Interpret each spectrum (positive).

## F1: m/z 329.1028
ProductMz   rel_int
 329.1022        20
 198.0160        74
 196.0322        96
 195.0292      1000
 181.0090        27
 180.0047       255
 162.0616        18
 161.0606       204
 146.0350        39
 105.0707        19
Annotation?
Fragments: 195.0292 C9H7O5+, 161.0606 C10H9O2+. Tentatively Betagarin, COc1ccccc1C1CC(=O)c2c(cc3c(c2OC)OCO3)O1 or a related isomer (C18H16O6, [M+H]+). Confidence 0.52. Retention time: 7.2 min.
Ranked candidates for C18H16O6 [M+H]+: Betagarin, COc1ccccc1C1CC(=O)c2c(cc3c(c2OC)OCO3)O1 (43%); something else (57%)

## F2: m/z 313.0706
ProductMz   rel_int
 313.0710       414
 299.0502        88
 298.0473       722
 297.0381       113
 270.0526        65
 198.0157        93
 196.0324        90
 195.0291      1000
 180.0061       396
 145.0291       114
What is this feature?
Fragments: 195.0291 C9H7O5+, 145.0291 C9H5O2+. Best ion formula, uncertain: C17H13O6+. Confidence 0.70. Retention time: 6.2 min.
Ranked candidates for C17H12O6 [M+H]+: COc1c2c(cc3oc(-c4ccccc4O)cc(=O)c13)OCO2 (in silico) (13%); something else (87%)

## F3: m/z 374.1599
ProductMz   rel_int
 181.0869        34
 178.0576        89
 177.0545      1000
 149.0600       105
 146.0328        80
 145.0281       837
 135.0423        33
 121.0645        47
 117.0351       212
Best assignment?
Composition C20H24NO6+; not identified further. This scan alone may not settle the call. Confidence 0.97. Retention time: 4.5 min.

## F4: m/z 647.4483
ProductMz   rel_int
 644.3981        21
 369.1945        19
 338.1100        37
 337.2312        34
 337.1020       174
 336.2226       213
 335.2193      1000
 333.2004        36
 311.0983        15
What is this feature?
Composition C36H64NaO8+; not identified further. Retention time: 6.5 min.

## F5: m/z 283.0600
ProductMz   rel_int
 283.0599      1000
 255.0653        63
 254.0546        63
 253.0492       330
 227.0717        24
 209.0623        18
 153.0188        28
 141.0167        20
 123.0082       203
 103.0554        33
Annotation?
Mass differences fit CO to 255.0653, CH2O to 253.0492. Fragments: 255.0653 C15H11O4+, 103.0554 C8H7+. Composition C16H11O5+; not identified further. Retention time: 6.4 min.

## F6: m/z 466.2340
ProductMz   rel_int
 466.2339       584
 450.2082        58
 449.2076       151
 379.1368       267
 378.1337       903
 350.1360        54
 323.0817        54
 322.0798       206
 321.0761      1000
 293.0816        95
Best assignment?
Mass differences fit NH3 to 449.2076. Fragment formulas: 449.2076 C26H29N2O5+, 321.0761 C19H13O5+. C26H32N3O5+; most likely C26H31N3O5 as [M+H]+. No structure assigned. Retention time: 3.4 min.

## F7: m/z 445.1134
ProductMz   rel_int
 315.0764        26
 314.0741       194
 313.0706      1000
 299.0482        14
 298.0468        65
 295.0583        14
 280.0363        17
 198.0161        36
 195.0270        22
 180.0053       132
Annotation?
C22H21O10+; most likely C22H20O10 as [M+H]+. No structure assigned. Retention time: 4.7 min.

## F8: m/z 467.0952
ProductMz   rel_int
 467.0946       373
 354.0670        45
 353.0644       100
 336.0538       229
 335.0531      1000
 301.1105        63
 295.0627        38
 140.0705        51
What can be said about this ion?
Mass differences fit C5H8O4 to 335.0531. Peaks explained: 353.0644 C17H14NaO7+, 335.0531 C17H12NaO6+. Best ion formula, uncertain: C22H20NaO10+. Confidence 0.89. Retention time: 4.7 min.

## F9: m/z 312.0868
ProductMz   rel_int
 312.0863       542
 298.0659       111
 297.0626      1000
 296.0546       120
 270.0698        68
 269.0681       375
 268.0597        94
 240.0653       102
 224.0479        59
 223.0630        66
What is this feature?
Best ion formula, uncertain: C17H14NO5+. Retention time: 4.6 min.

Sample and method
Source given for the study: food metagenome
MS platform: maXis
Study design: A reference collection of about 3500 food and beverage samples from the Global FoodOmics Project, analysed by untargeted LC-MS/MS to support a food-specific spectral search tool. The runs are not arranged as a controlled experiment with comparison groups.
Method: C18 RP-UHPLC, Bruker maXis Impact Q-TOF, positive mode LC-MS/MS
Extract: ethanol
Material: food and beverage
Study: Global Foodomics dataset 3500
